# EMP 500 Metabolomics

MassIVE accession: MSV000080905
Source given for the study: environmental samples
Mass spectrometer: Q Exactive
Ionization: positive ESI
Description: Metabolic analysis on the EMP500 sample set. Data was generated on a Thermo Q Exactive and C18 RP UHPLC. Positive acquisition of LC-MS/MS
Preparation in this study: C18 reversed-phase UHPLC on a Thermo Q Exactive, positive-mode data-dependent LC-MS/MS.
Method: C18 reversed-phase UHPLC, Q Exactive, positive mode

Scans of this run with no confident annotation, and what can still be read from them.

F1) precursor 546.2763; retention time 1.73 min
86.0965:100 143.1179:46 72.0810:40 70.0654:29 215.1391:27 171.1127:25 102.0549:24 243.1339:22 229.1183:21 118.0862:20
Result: C23H40N5O10+; most likely C23H39N5O10 as [M+H]+. No structure assigned.
Peaks:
  70.0654 C4H8N+
  72.0810 C4H10N+
  86.0965 C5H12N+
  102.0549 C4H8NO2+
  118.0862 C5H12NO2+
  143.1179 C7H15N2O+
  171.1127 C8H15N2O2+
  215.1391 C10H19N2O3+
  229.1183 C10H17N2O4+
  243.1339 C11H19N2O4+

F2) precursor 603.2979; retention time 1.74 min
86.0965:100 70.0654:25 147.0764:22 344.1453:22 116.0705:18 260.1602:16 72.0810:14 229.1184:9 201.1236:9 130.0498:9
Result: C25H43N6O11+; most likely C25H42N6O11 as [M+H]+. No structure assigned. This scan alone may not settle the call.
Peaks:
  70.0654 C4H8N+
  72.0810 C4H10N+
  86.0965 C5H12N+
  116.0705 C5H10NO2+
  130.0498 C5H8NO3+
  147.0764 C5H11N2O3+
  201.1236 C9H17N2O3+
  229.1184 C10H17N2O4+
  260.1602 C11H22N3O4+
  344.1453 C14H22N3O7+

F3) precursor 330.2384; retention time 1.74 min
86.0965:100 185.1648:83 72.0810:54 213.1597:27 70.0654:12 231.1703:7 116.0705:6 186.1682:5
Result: C16H32N3O4+; most likely C16H31N3O4 as [M+H]+. No structure assigned.
Candidates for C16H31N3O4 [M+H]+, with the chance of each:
  Leu-Val-Val, CC(C)CC(N)C(=O)NC(C(=O)NC(C(=O)O)C(C)C)C(C)C, p=11%
  Ile-Val-Val, CCC(C)C(N)C(=O)NC(C(=O)NC(C(=O)O)C(C)C)C(C)C, p=5%
  Val-Ile-Val, CCC(C)C(NC(=O)C(N)C(C)C)C(=O)NC(C(=O)O)C(C)C, p=5%
  Val-Leu-Val, CC(C)CC(NC(=O)C(N)C(C)C)C(=O)NC(C(=O)O)C(C)C, p=3%
  something else, p=76%
Peaks:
  70.0654 C4H8N+
  72.0810 C4H10N+
  86.0965 C5H12N+
  116.0705 C5H10NO2+
  185.1648 C10H21N2O+ (loss of C6H11NO3)
  213.1597 C11H21N2O2+ (loss of C5H11NO2)
  231.1703 C11H23N2O3+ (loss of C5H9NO)

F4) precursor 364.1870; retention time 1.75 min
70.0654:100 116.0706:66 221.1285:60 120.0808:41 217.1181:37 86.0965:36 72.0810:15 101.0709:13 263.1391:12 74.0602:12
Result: Tentatively Thr-Phe-Pro, CC(O)C(N)C(=O)NC(Cc1ccccc1)C(=O)N1CCCC1C(=O)O or a related isomer (C18H25N3O5, [M+H]+). Class: Carboxylic acids and derivatives.
Candidates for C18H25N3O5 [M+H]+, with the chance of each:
  Thr-Phe-Pro, CC(O)C(N)C(=O)NC(Cc1ccccc1)C(=O)N1CCCC1C(=O)O, p=41%
  Pro-Thr-Phe, CC(O)C(NC(=O)C1CCCN1)C(=O)NC(Cc1ccccc1)C(=O)O, p=4%
  Phe-Thr-Pro, CC(O)C(NC(=O)C(N)Cc1ccccc1)C(=O)N1CCCC1C(=O)O, p=3%
  something else, p=52%
Peaks:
  70.0654 C4H8N+
  72.0810 C4H10N+
  74.0602 C3H8NO+
  86.0965 C5H12N+
  101.0709 C4H9N2O+
  116.0706 C5H10NO2+
  120.0808 C8H10N+
  217.1181 C9H17N2O4+ (loss of C9H9NO)
  221.1285 C12H17N2O2+ (loss of C6H9NO3)
  263.1391 C14H19N2O3+ (loss of C4H7NO2)

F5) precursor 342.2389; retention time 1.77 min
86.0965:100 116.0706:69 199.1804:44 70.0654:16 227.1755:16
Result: Tentatively Ile-Ile-Pro, CCC(C)C(N)C(=O)NC(C(=O)N1CCCC1C(=O)O)C(C)CC or a related isomer (C17H31N3O4, [M+H]+).
Candidates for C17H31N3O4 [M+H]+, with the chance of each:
  Ile-Ile-Pro, CCC(C)C(N)C(=O)NC(C(=O)N1CCCC1C(=O)O)C(C)CC, p=25%
  Ile-Leu-Pro, CCC(C)C(N)C(=O)NC(CC(C)C)C(=O)N1CCCC1C(=O)O, p=8%
  Leu-Ile-Pro, CCC(C)C(NC(=O)C(N)CC(C)C)C(=O)N1CCCC1C(=O)O, p=5%
  Leu-Leu-Pro, CC(C)CC(N)C(=O)NC(CC(C)C)C(=O)N1CCCC1C(=O)O, p=5%
  something else, p=57%
Peaks:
  70.0654 C4H8N+
  86.0965 C5H12N+
  116.0706 C5H10NO2+
  199.1804 C11H23N2O+ (loss of C6H9NO3)
  227.1755 C12H23N2O2+ (loss of C5H9NO2)

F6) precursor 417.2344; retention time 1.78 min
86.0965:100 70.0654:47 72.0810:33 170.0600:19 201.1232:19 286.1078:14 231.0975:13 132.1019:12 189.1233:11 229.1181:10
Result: C18H33N4O7+; most likely C18H32N4O7 as [M+H]+. No structure assigned. This scan alone may not settle the call.
Peaks:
  70.0654 C4H8N+
  72.0810 C4H10N+
  86.0965 C5H12N+
  132.1019 C6H14NO2+
  170.0600 C11H8NO+
  189.1233 C8H17N2O3+
  201.1232 C9H17N2O3+
  229.1181 C10H17N2O4+ (loss of C8H16N2O3)
  231.0975 C9H15N2O5+ (loss of C9H18N2O2)

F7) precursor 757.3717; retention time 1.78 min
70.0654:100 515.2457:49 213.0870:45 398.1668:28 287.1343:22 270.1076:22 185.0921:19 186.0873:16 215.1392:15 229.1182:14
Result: Best ion formula, uncertain: C32H53N8O13+. Class: Polypeptides.
Peaks:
  70.0654 C4H8N+
  185.0921 C8H13N2O3+
  186.0873 C7H12N3O3+
  213.0870 C9H13N2O4+
  215.1392 C10H19N2O3+
  229.1182 C10H17N2O4+
  270.1076 C11H16N3O5+

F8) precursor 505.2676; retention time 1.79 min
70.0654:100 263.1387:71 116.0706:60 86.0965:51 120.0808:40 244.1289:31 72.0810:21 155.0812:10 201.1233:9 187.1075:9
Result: By mass alone: 120.0808 C8H10N+, 116.0706 C5H10NO2+, 86.0965 C5H12N+, 72.0810 C4H10N+, 70.0654 C4H8N+. Ranked ion formulas (unconfirmed): C22H41N4O7S+ 0.13. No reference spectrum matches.

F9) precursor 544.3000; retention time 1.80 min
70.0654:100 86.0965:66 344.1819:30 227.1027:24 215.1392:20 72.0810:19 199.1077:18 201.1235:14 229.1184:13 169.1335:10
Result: Best ion formula, uncertain: C24H42N5O9+. This spectrum alone may not be enough to confirm it.
Peaks:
  70.0654 C4H8N+
  72.0810 C4H10N+
  86.0965 C5H12N+
  169.1335 C9H17N2O+
  199.1077 C9H15N2O3+
  201.1235 C9H17N2O3+
  215.1392 C10H19N2O3+
  227.1027 C10H15N2O4+
  229.1184 C10H17N2O4+
  344.1819 C15H26N3O6+

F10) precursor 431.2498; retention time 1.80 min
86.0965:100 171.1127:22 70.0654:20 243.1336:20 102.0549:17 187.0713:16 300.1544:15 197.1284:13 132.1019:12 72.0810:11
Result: C19H35N4O7+; most likely C19H34N4O7 as [M+H]+. No structure assigned.
Peaks:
  70.0654 C4H8N+
  72.0810 C4H10N+
  86.0965 C5H12N+
  102.0549 C4H8NO2+
  132.1019 C6H14NO2+
  171.1127 C8H15N2O2+
  187.0713 C7H11N2O4+
  197.1284 C10H17N2O2+
  243.1336 C11H19N2O4+ (loss of C8H16N2O3)
  300.1544 C13H22N3O5+ (loss of C6H13NO2)

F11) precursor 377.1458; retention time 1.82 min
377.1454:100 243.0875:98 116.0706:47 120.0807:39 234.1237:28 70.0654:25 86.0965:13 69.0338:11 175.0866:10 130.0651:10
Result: Tentatively Riboflavin, Cc1cc2nc3c(=O)[nH]c(=O)nc-3n(CC(O)C(O)C(O)CO)c2cc1C (C17H20N4O6, [M+H]+). Class: Pteridines and derivatives.
Candidates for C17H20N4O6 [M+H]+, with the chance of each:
  Riboflavin, Cc1cc2nc3c(=O)[nH]c(=O)nc-3n(CC(O)C(O)C(O)CO)c2cc1C, p=68%
  Cc1cc2nc(-c3nnco3)c(=O)n(CC(O)C(O)C(O)CO)c2cc1C, p=10%
  Cc1cc2nc3[nH]c(=O)n(CC(O)C(O)C(O)CO)c(=O)c3nc2cc1C, p=8%
  Cc1cccc2c1nc1c(=O)n(C)c(=O)nc-1n2CC(O)C(O)C(O)CO, p=6%
  something else, p=8%
Peaks:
  69.0338 C4H5O+
  70.0654 C4H8N+
  86.0965 C5H12N+
  116.0706 C5H10NO2+
  120.0807 C8H10N+
  130.0651 C9H8N+
  175.0866 C10H11N2O+
  234.1237 C12H16N3O2+ (loss of C5H5NO4)
  243.0875 C12H11N4O2+ (loss of C5H10O4)
  377.1454 C17H21N4O6+ precursor

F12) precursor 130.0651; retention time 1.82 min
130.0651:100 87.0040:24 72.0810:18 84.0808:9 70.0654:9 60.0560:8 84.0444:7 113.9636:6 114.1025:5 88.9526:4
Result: Best ion formula, uncertain: C9H8N+.

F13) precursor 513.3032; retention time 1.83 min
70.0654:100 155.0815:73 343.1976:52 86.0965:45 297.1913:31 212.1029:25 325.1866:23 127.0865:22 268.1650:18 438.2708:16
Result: C23H41N6O7+; most likely C23H40N6O7 as [M+H]+. No structure assigned.
Peaks:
  70.0654 C4H8N+
  86.0965 C5H12N+
  127.0865 C6H11N2O+
  155.0815 C7H11N2O2+
  212.1029 C9H14N3O3+
  268.1650 C13H22N3O3+
  325.1866 C15H25N4O4+ (loss of C8H16N2O3)
  343.1976 C15H27N4O5+ (loss of C8H14N2O2)
  438.2708 C21H36N5O5+ (loss of C2H5NO2)

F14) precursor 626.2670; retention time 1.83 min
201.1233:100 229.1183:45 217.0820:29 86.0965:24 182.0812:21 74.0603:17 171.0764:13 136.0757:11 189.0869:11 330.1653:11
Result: Tentatively CC(C)CC(NC(=O)C(N)CC(=O)O)C(=O)NC(C(=O)NC(CC(=O)O)C(=O)NC(Cc1ccc(O)cc1)C(=O)O)C(C)O or a related isomer (C27H39N5O12, [M+H]+).
Candidates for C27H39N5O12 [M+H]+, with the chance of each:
  CC(C)CC(NC(=O)C(N)CC(=O)O)C(=O)NC(C(=O)NC(CC(=O)O)C(=O)NC(Cc1ccc(O)cc1)C(=O)O)C(C)O, p=51%
  something else, p=49%
Peaks:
  74.0603 C3H8NO+
  86.0965 C5H12N+
  136.0757 C8H10NO+
  171.0764 C7H11N2O3+
  182.0812 C9H12NO3+
  189.0869 C7H13N2O4+
  201.1233 C9H17N2O3+
  217.0820 C8H13N2O5+
  229.1183 C10H17N2O4+
  330.1653 C14H24N3O6+

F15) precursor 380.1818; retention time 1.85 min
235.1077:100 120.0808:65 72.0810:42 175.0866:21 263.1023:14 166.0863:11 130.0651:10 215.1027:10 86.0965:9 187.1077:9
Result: Tentatively Asp-Val-Phe, CC(C)C(NC(=O)C(N)CC(=O)O)C(=O)NC(Cc1ccccc1)C(=O)O or a related isomer (C18H25N3O6, [M+H]+). Class: Polypeptides.
Candidates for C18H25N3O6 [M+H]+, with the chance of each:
  Val-Asp-Phe, CC(C)C(N)C(=O)NC(CC(=O)O)C(=O)NC(Cc1ccccc1)C(=O)O, p=30%
  Asp-Val-Phe, CC(C)C(NC(=O)C(N)CC(=O)O)C(=O)NC(Cc1ccccc1)C(=O)O, p=4%
  something else, p=66%
Peaks:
  72.0810 C4H10N+
  86.0965 C5H12N+
  120.0808 C8H10N+
  130.0651 C9H8N+
  166.0863 C9H12NO2+
  175.0866 C10H11N2O+
  187.1077 C8H15N2O3+ (loss of C10H11NO3)
  215.1027 C9H15N2O4+ (loss of C9H11NO2)
  235.1077 C12H15N2O3+ (loss of C6H11NO3)
  263.1023 C13H15N2O4+ (loss of C5H11NO2)

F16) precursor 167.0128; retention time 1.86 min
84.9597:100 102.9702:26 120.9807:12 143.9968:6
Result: Reads as inorganic or metal-containing ion.

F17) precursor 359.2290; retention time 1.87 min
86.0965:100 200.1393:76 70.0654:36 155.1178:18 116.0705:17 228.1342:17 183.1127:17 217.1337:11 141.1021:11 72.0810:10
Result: Tentatively Asn-Leu-Ile, CCC(C)C(NC(=O)C(CC(C)C)NC(=O)C(N)CC(N)=O)C(=O)O or a related isomer (C16H30N4O5, [M+H]+). Class: Polypeptides.
Peaks:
  70.0654 C4H8N+
  72.0810 C4H10N+
  86.0965 C5H12N+
  116.0705 C5H10NO2+
  141.1021 C7H13N2O+
  155.1178 C8H15N2O+
  183.1127 C9H15N2O2+ (loss of C7H16N2O3)
  200.1393 C9H18N3O2+ (loss of C7H13NO3)
  217.1337 C13H17N2O+ (loss of C3H14N2O4)
  228.1342 C10H18N3O3+ (loss of C6H13NO2)

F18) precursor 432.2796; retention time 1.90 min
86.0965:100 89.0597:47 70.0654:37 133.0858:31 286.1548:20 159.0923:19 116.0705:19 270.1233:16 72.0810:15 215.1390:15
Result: Best ion formula, uncertain: C18H42NO10+. This spectrum alone may not be enough to confirm it.
Peaks:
  89.0597 C4H9O2+
  133.0858 C6H13O3+

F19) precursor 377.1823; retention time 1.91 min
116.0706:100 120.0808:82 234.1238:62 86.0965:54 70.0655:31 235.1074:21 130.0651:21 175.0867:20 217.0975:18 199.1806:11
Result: Tentatively Asn-Phe-Pro, NC(=O)CC(N)C(=O)NC(Cc1ccccc1)C(=O)N1CCCC1C(=O)O or a related isomer (C18H24N4O5, [M+H]+).
Candidates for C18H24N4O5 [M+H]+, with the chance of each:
  Asn-Phe-Pro, NC(=O)CC(N)C(=O)NC(Cc1ccccc1)C(=O)N1CCCC1C(=O)O, p=70%
  something else, p=30%
Peaks:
  70.0655 C4H8N+
  86.0965 C5H12N+
  116.0706 C5H10NO2+
  120.0808 C8H10N+
  130.0651 C9H8N+
  175.0867 C10H11N2O+
  217.0975 C12H13N2O2+ (loss of C6H12N2O3)
  234.1238 C12H16N3O2+ (loss of C6H9NO3)
  235.1074 C12H15N2O3+ (loss of C6H10N2O2)

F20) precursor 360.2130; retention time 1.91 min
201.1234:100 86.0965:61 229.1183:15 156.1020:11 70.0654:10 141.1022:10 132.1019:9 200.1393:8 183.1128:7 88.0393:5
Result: Tentatively Asp-Leu-Ile, CCC(C)C(NC(=O)C(CC(C)C)NC(=O)C(N)CC(=O)O)C(=O)O or a related isomer (C16H29N3O6, [M+H]+). Class: Polypeptides.
Candidates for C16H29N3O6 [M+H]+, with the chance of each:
  Asp-Ile-Ile, CCC(C)C(NC(=O)C(NC(=O)C(N)CC(=O)O)C(C)CC)C(=O)O, p=11%
  Asp-Leu-Ile, CCC(C)C(NC(=O)C(CC(C)C)NC(=O)C(N)CC(=O)O)C(=O)O, p=8%
  Asp-Leu-Leu, CC(C)CC(NC(=O)C(CC(C)C)NC(=O)C(N)CC(=O)O)C(=O)O, p=7%
  Asp-Ile-Leu, CCC(C)C(NC(=O)C(N)CC(=O)O)C(=O)NC(CC(C)C)C(=O)O, p=7%
  something else, p=67%
Peaks:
  70.0654 C4H8N+
  86.0965 C5H12N+
  88.0393 C3H6NO2+
  132.1019 C6H14NO2+
  141.1022 C7H13N2O+
  156.1020 C8H14NO2+
  183.1128 C9H15N2O2+ (loss of C7H15NO4)
  200.1393 C9H18N3O2+ (loss of C7H12O4)
  201.1234 C9H17N2O3+ (loss of C7H13NO3)
  229.1183 C10H17N2O4+ (loss of C6H13NO2)

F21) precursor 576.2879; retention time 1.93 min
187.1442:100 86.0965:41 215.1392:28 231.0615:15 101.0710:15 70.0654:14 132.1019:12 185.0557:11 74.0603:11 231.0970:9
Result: Best ion formula, uncertain: C24H42N5O11+.
Peaks:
  70.0654 C4H8N+
  74.0603 C3H8NO+
  86.0965 C5H12N+
  101.0710 C4H9N2O+
  132.1019 C6H14NO2+
  185.0557 C7H9N2O4+
  187.1442 C9H19N2O2+
  215.1392 C10H19N2O3+
  231.0615 C8H11N2O6+
  231.0970 C9H15N2O5+

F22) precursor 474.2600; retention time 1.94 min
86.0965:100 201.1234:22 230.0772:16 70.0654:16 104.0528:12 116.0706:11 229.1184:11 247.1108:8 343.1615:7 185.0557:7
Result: By mass alone: 116.0706 C5H10NO2+, 86.0965 C5H12N+, 70.0654 C4H8N+. No confident formula. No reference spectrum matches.

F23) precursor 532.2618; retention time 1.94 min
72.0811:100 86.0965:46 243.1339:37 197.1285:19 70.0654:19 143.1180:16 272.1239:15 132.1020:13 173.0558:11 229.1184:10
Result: Best ion formula, uncertain: C22H38N5O10+.
Candidates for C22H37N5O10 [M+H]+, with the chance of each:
  CC(C)CC(N)C(=O)NC(CCC(=O)O)C(=O)NC(C(=O)NC(CC(=O)O)C(=O)NCC(=O)O)C(C)C, p=19%
  something else, p=81%
Peaks:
  70.0654 C4H8N+
  72.0811 C4H10N+
  86.0965 C5H12N+
  132.1020 C6H14NO2+
  143.1180 C7H15N2O+
  173.0558 C6H9N2O4+
  197.1285 C10H17N2O2+
  229.1184 C10H17N2O4+
  243.1339 C11H19N2O4+
  272.1239 C11H18N3O5+

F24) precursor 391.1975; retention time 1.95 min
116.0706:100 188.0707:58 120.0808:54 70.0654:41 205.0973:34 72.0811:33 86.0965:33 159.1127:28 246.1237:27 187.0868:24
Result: C19H27N4O5+; most likely C19H26N4O5 as [M+H]+. No structure assigned.
Candidates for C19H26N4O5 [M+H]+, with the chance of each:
  CC(C)C(N)C(=O)NC(CO)C(=O)NC(Cc1c[nH]c2ccccc12)C(=O)O, p=14%
  CC(C)C(NC(=O)C(N)CO)C(=O)NC(Cc1c[nH]c2ccccc12)C(=O)O, p=13%
  CC(C)C(N)C(=O)OCC(N)C(=O)NC(Cc1c[nH]c2ccccc12)C(=O)O (in silico), p=3%
  something else, p=70%
Peaks:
  70.0654 C4H8N+
  72.0811 C4H10N+
  86.0965 C5H12N+
  116.0706 C5H10NO2+
  120.0808 C8H10N+
  159.1127 C7H15N2O2+
  187.0868 C11H11N2O+
  188.0707 C11H10NO2+
  205.0973 C11H13N2O2+ (loss of C8H14N2O3)
  246.1237 C13H16N3O2+ (loss of C6H11NO3)

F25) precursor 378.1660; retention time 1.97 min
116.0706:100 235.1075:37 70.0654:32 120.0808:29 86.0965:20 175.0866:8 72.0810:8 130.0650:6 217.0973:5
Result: Tentatively Asp-Phe-Pro, NC(CC(=O)O)C(=O)NC(Cc1ccccc1)C(=O)N1CCCC1C(=O)O or a related isomer (C18H23N3O6, [M+H]+).
Candidates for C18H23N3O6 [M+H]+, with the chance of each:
  Asp-Phe-Pro, NC(CC(=O)O)C(=O)NC(Cc1ccccc1)C(=O)N1CCCC1C(=O)O, p=62%
  something else, p=38%
Peaks:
  70.0654 C4H8N+
  72.0810 C4H10N+
  86.0965 C5H12N+
  116.0706 C5H10NO2+
  120.0808 C8H10N+
  130.0650 C9H8N+
  175.0866 C10H11N2O+
  217.0973 C12H13N2O2+ (loss of C6H11NO4)
  235.1075 C12H15N2O3+ (loss of C6H9NO3)

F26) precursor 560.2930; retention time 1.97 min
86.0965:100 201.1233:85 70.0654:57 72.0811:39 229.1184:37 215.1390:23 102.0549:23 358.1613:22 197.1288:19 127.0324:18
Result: C24H42N5O10+; most likely C24H41N5O10 as [M+H]+. No structure assigned. This scan alone may not settle the call.
Peaks:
  70.0654 C4H8N+
  72.0811 C4H10N+
  86.0965 C5H12N+
  102.0549 C4H8NO2+
  197.1288 C10H17N2O2+
  201.1233 C9H17N2O3+
  215.1390 C10H19N2O3+
  229.1184 C10H17N2O4+
  358.1613 C15H24N3O7+

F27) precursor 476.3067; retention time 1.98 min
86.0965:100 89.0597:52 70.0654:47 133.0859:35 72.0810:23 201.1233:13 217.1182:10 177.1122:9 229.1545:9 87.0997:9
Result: Best ion formula, uncertain: C20H46NO11+. Class: Organooxygen compounds. This scan alone may not settle the call.
Peaks:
  89.0597 C4H9O2+
  133.0859 C6H13O3+
  177.1122 C8H17O4+

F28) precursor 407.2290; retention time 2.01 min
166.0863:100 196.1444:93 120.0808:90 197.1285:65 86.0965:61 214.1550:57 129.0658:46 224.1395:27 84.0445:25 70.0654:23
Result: Tentatively Gln-Ile-Phe, CCC(C)C(NC(=O)C(N)CCC(N)=O)C(=O)NC(Cc1ccccc1)C(=O)O or a related isomer (C20H30N4O5, [M+H]+). Class: Polypeptides.
Candidates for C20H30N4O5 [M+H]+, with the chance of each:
  Gln-Ile-Phe, CCC(C)C(NC(=O)C(N)CCC(N)=O)C(=O)NC(Cc1ccccc1)C(=O)O, p=26%
  Gln-Leu-Phe, CC(C)CC(NC(=O)C(N)CCC(N)=O)C(=O)NC(Cc1ccccc1)C(=O)O, p=8%
  something else, p=66%
Peaks:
  70.0654 C4H8N+
  84.0445 C4H6NO+
  86.0965 C5H12N+
  120.0808 C8H10N+
  129.0658 C5H9N2O2+
  166.0863 C9H12NO2+
  196.1444 C10H18N3O+
  197.1285 C10H17N2O2+
  214.1550 C10H20N3O2+ (loss of C10H11NO3)
  224.1395 C11H18N3O2+ (loss of C9H13NO3)

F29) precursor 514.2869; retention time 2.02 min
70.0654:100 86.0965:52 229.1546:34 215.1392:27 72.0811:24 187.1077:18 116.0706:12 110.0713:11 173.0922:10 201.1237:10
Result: Best ion formula, uncertain: C23H40N5O8+.
Peaks:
  70.0654 C4H8N+
  72.0811 C4H10N+
  86.0965 C5H12N+
  110.0713 C5H8N3+
  116.0706 C5H10NO2+
  173.0922 C7H13N2O3+
  187.1077 C8H15N2O3+
  201.1237 C9H17N2O3+
  215.1392 C10H19N2O3+
  229.1546 C11H21N2O3+

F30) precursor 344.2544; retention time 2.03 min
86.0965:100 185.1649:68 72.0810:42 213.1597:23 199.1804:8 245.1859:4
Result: Tentatively Val-Leu-Ile, CCC(C)C(NC(=O)C(CC(C)C)NC(=O)C(N)C(C)C)C(=O)O or a related isomer (C17H33N3O4, [M+H]+). Class: Polypeptides.
Candidates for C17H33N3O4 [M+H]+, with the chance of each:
  Val-Ile-Ile, CCC(C)C(NC(=O)C(NC(=O)C(N)C(C)C)C(C)CC)C(=O)O, p=6%
  Val-Ile-Leu, CCC(C)C(NC(=O)C(N)C(C)C)C(=O)NC(CC(C)C)C(=O)O, p=4%
  Val-Leu-Ile, CCC(C)C(NC(=O)C(CC(C)C)NC(=O)C(N)C(C)C)C(=O)O, p=3%
  something else, p=87%
Peaks:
  72.0810 C4H10N+
  86.0965 C5H12N+
  185.1649 C10H21N2O+ (loss of C7H13NO3)
  199.1804 C11H23N2O+ (loss of C6H11NO3)
  213.1597 C11H21N2O2+ (loss of C6H13NO2)
  245.1859 C12H25N2O3+ (loss of C5H9NO)

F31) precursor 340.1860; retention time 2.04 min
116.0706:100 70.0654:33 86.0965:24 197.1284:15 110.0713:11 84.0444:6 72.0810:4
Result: Tentatively CCC(C)C(NC(=O)C1CCC(=O)N1)C(=O)N1CCCC1C(=O)O or a related isomer (C16H25N3O5, [M+H]+).
Candidates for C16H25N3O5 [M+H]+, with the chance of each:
  CCC(C)C(NC(=O)C1CCC(=O)N1)C(=O)N1CCCC1C(=O)O, p=59%
  CC(C)CC(NC(=O)C1CCC(=O)N1)C(=O)N1CCCC1C(=O)O, p=11%
  something else, p=30%
Peaks:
  70.0654 C4H8N+
  72.0810 C4H10N+
  84.0444 C4H6NO+
  86.0965 C5H12N+
  110.0713 C5H8N3+
  116.0706 C5H10NO2+
  197.1284 C10H17N2O2+ (loss of C6H9NO3)

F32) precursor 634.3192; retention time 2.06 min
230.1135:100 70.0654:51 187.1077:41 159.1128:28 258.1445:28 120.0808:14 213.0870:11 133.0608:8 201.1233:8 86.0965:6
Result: By mass alone: 159.1128 C7H15N2O2+, 120.0808 C8H10N+, 86.0965 C5H12N+, 70.0654 C4H8N+. No confident formula. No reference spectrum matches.

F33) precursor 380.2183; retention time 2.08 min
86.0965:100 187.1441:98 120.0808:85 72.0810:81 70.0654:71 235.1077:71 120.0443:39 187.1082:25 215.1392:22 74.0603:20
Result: C19H30N3O5+; most likely C19H29N3O5 as [M+H]+. No structure assigned.
Candidates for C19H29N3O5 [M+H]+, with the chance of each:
  Thr-Leu-Phe, CC(C)CC(NC(=O)C(N)C(C)O)C(=O)NC(Cc1ccccc1)C(=O)O, p=14%
  Thr-Ile-Phe, CCC(C)C(NC(=O)C(N)C(C)O)C(=O)NC(Cc1ccccc1)C(=O)O, p=12%
  Ile-Thr-Phe, CCC(C)C(N)C(=O)NC(C(=O)NC(Cc1ccccc1)C(=O)O)C(C)O, p=6%
  something else, p=68%
Peaks:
  70.0654 C4H8N+
  72.0810 C4H10N+
  74.0603 C3H8NO+
  86.0965 C5H12N+
  120.0443 C7H6NO+
  120.0808 C8H10N+
  187.1082 C8H15N2O3+ (loss of C11H15NO2)
  187.1441 C9H19N2O2+ (loss of C10H11NO3)
  215.1392 C10H19N2O3+ (loss of C9H11NO2)
  235.1077 C12H15N2O3+ (loss of C7H15NO2)

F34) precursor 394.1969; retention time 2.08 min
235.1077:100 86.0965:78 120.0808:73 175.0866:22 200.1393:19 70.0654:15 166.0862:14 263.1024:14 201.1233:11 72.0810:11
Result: C19H28N3O6+; most likely C19H27N3O6 as [M+H]+. No structure assigned. Class: Polypeptides.
Candidates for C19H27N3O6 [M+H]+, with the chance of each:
  Asp-Phe-Ile, CCC(C)C(NC(=O)C(Cc1ccccc1)NC(=O)C(N)CC(=O)O)C(=O)O, p=17%
  Asp-Ile-Phe, CCC(C)C(NC(=O)C(N)CC(=O)O)C(=O)NC(Cc1ccccc1)C(=O)O, p=4%
  something else, p=79%
Peaks:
  70.0654 C4H8N+
  72.0810 C4H10N+
  86.0965 C5H12N+
  120.0808 C8H10N+
  166.0862 C9H12NO2+
  175.0866 C10H11N2O+
  200.1393 C9H18N3O2+ (loss of C10H10O4)
  201.1233 C9H17N2O3+ (loss of C10H11NO3)
  235.1077 C12H15N2O3+ (loss of C7H13NO3)
  263.1024 C13H15N2O4+ (loss of C6H13NO2)
